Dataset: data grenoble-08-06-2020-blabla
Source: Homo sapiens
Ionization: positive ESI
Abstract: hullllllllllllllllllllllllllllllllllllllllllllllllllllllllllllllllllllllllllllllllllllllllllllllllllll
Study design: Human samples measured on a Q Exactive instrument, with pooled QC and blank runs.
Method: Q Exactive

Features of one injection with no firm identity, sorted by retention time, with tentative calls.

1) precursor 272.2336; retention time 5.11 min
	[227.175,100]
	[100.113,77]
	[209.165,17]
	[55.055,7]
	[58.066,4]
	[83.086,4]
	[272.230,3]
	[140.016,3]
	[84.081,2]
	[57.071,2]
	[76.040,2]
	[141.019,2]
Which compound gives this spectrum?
Mass differences fit C2H7N to 227.175. Low-mass fragments fit 100.113 C6H14N+. No formula scored well. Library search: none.

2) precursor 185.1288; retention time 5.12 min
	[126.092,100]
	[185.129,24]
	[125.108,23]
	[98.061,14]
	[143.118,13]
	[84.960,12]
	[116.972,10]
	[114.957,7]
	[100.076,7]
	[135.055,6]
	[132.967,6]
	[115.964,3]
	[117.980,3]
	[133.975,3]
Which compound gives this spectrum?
Tentatively N-[3-(2-oxopyrrolidin-1-yl)propyl]acetamide, CC(=O)NCCCN1CCCC1=O (C9H16N2O2, [M+H]+).
Peak formulas, by exact mass: 185.129 = precursor; 143.118 = C7H15N2O+ (C2H2O lost); 126.092 = C7H12NO+ (C2H5NO lost); 125.108 = C7H13N2+ (C2H4O2 lost); 100.076 = C5H10NO+ (C4H7NO lost); 98.061 = C5H8NO+ (C4H9NO lost)
Ranked candidates for C9H16N2O2 [M+H]+: N-[3-(2-oxopyrrolidin-1-yl)propyl]acetamide, CC(=O)NCCCN1CCCC1=O 0.65; none of these 0.35

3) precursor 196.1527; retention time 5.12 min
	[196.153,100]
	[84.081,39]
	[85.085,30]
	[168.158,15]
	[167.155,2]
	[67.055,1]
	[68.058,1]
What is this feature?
Ion formula C11H19N2O+; adduct and structure open. The selected precursor is its M+1 isotope peak.
